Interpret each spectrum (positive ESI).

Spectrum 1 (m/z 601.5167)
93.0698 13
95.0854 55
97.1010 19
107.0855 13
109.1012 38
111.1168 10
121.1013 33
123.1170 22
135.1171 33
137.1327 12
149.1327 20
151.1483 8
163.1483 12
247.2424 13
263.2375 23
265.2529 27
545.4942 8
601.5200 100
Best ion formula, uncertain: C39H69O4+. Estimated probability 0.85. Retention time: 27.5 min.
Fragment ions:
  601.5200 = C39H69O4+ precursor
  545.4942 = C36H65O3+ (loss of C3H4O)
  265.2529 = C18H33O+
  263.2375 = C18H31O+
  247.2424 = C18H31+
  163.1483 = C12H19+
  151.1483 = C11H19+
  149.1327 = C11H17+
  137.1327 = C10H17+
  135.1171 = C10H15+
  123.1170 = C9H15+
  121.1013 = C9H13+
  111.1168 = C8H15+
  109.1012 = C8H13+
  107.0855 = C8H11+
  97.1010 = C7H13+
  95.0854 = C7H11+
  93.0698 = C7H9+

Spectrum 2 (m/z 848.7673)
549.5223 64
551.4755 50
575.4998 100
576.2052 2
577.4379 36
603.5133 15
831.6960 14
The ion is C53H102NO6+. A better scan would help confirm this. Retention time: 27.6 min.

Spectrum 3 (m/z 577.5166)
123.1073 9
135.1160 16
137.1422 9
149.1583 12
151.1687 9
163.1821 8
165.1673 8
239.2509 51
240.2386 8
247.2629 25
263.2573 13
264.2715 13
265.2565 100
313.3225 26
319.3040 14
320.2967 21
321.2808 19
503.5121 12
Best ion formula, uncertain: C37H69O4+. Some main peaks are unassigned, so the spectrum may be mixed. Retention time: 27.6 min.

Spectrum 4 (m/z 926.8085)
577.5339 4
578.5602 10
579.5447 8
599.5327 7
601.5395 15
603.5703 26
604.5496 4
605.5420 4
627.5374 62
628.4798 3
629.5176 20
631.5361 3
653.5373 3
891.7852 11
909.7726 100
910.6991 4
Best ion formula, uncertain: C59H106NO6+. The selected precursor is its M+2 isotope peak. Retention time: 27.6 min.

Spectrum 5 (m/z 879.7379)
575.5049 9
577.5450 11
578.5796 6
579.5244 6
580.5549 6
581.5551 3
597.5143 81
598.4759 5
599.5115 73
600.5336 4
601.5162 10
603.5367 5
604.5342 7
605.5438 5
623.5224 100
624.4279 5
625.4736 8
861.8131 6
The ion is C55H100NaO6+. A better scan would help confirm this. Retention time: 27.6 min.

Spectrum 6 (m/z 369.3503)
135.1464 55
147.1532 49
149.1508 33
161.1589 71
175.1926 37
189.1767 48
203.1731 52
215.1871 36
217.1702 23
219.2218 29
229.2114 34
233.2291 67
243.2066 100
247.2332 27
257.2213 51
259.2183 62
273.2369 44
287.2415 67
The ion is C27H45+. A better scan would help confirm this. Some main peaks are unassigned, so the spectrum may be mixed. Retention time: 27.7 min.

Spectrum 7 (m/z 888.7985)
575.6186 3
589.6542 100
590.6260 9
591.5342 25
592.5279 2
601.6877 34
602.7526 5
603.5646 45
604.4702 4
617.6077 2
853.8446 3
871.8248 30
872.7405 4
The ion is C56H106NO6+. Retention time: 27.7 min.

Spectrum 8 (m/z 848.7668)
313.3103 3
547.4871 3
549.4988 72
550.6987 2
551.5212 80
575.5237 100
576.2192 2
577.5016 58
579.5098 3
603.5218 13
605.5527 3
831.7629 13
Best ion formula, uncertain: C53H102NO6+. Retention time: 27.7 min.

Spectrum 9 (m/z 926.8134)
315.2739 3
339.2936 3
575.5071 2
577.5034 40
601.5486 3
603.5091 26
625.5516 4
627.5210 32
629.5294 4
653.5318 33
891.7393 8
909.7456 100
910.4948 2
Best ion formula, uncertain: C59H108NO6+. A better scan would help confirm this. Some main peaks are unassigned, so the spectrum may be mixed. Retention time: 27.8 min.

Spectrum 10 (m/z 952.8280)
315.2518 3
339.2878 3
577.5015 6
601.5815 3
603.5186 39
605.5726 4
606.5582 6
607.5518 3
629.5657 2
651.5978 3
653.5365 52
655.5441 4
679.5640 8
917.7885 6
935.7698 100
The ion is C61H110NO6+. A better scan would help confirm this. Some main peaks are unassigned, so the spectrum may be mixed. Retention time: 27.8 min.

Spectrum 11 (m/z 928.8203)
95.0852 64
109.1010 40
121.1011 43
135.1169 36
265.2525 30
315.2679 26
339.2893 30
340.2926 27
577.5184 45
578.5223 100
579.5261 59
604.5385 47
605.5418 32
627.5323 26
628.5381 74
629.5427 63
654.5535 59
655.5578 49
The ion is C59H108NO6+. Class: Glycerolipids. The selected precursor is its M+2 isotope peak. Estimated probability 0.91. Retention time: 27.8 min.

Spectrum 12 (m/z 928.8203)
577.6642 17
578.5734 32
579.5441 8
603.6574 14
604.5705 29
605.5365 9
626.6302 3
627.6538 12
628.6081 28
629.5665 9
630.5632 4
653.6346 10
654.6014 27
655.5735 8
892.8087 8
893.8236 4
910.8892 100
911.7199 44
Best ion formula, uncertain: C59H108NO6+. The selected precursor is its M+2 isotope peak. Retention time: 27.8 min.

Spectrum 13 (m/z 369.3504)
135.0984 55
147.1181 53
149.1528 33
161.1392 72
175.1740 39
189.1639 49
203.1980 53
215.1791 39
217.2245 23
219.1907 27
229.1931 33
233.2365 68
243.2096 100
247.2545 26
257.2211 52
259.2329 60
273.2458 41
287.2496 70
Best ion formula, uncertain: C27H45+. Some main peaks are unassigned, so the spectrum may be mixed. Retention time: 27.8 min.

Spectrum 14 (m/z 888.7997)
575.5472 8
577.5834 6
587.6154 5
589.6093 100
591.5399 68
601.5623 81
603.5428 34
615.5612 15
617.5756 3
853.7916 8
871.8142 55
Best ion formula, uncertain: C56H106NO6+. Retention time: 27.8 min.

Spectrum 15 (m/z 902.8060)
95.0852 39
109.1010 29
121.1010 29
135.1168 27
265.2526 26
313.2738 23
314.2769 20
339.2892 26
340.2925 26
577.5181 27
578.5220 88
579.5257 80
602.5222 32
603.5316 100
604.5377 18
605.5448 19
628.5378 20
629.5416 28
Best ion formula, uncertain: C57H106NO6+. Retention time: 27.8 min.

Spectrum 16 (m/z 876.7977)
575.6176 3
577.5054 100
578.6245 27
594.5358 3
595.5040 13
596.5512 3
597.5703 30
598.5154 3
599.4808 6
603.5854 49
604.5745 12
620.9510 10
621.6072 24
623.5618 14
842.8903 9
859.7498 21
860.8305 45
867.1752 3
Best ion formula, uncertain: C55H106NO6+. Estimated probability 0.80. Retention time: 27.9 min.
Fragment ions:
  623.5618 = C39H75O5+
  578.6245 = C39H80NO+
  577.5054 = C36H67NO4+•

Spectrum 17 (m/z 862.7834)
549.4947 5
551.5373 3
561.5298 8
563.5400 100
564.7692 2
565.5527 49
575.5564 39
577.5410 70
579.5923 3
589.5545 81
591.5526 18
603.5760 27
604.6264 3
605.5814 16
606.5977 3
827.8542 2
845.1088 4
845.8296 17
Best ion formula, uncertain: C54H104NO6+. Estimated probability 0.80. Retention time: 27.9 min.
Fragment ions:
  589.5545 = C39H73O3+
  565.5527 = C37H73O3+
  563.5400 = C37H71O3+

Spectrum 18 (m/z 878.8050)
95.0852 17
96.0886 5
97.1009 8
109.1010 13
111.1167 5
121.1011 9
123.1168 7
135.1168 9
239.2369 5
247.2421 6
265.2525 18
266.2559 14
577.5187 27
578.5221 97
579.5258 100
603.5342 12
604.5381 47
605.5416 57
The ion is C55H106NO6+. The selected precursor is its M+2 isotope peak. Retention time: 27.9 min.

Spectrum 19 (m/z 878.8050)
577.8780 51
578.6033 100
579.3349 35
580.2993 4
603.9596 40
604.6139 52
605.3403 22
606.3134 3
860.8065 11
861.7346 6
Best ion formula, uncertain: C55H106NO6+. The selected precursor is its M+2 isotope peak. Retention time: 27.9 min.

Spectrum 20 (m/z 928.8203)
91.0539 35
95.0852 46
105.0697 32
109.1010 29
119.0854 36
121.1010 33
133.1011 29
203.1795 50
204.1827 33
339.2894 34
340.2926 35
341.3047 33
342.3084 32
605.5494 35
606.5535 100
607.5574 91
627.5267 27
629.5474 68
Best ion formula, uncertain: C59H108NO6+. The selected precursor is its M+2 isotope peak. Estimated probability 0.89. Retention time: 27.9 min.

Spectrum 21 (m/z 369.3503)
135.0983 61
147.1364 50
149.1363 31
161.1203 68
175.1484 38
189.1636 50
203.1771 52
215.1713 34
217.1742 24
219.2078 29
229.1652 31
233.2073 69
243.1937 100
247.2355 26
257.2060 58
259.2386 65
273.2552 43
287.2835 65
Best ion formula, uncertain: C27H45+. A better scan would help confirm this. Some main peaks are unassigned, so the spectrum may be mixed. Retention time: 28.0 min.

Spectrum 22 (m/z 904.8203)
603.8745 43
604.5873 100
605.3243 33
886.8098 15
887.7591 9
Best ion formula, uncertain: C57H108NO6+. The selected precursor is its M+2 isotope peak. Retention time: 28.0 min.

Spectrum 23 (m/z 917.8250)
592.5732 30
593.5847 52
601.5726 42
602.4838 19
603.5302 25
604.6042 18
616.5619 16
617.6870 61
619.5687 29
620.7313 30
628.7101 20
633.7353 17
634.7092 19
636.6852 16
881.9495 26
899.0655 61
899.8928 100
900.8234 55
Best ion formula, uncertain: C57H109N2O6+. A better scan would help confirm this. Retention time: 28.0 min.

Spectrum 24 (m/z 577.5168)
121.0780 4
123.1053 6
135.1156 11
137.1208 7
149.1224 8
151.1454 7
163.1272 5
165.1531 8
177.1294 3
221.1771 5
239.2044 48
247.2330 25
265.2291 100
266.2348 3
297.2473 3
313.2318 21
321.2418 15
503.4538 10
The ion is C37H69O4+. A better scan would help confirm this. Some main peaks are unassigned, so the spectrum may be mixed. Retention time: 28.0 min.

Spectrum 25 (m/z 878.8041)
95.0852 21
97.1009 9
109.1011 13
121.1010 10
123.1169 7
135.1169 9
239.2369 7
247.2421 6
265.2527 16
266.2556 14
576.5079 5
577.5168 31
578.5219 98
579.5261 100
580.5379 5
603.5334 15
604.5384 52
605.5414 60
Best ion formula, uncertain: C55H106NO6+. The selected precursor is its M+2 isotope peak. Retention time: 28.1 min.

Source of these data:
Species: Homo sapiens
Sample metadata: material: plasma; method: LC-MS positive mode, Orbitrap Velos, CSH column; extract: modified Folch chloroform/methanol
Dataset: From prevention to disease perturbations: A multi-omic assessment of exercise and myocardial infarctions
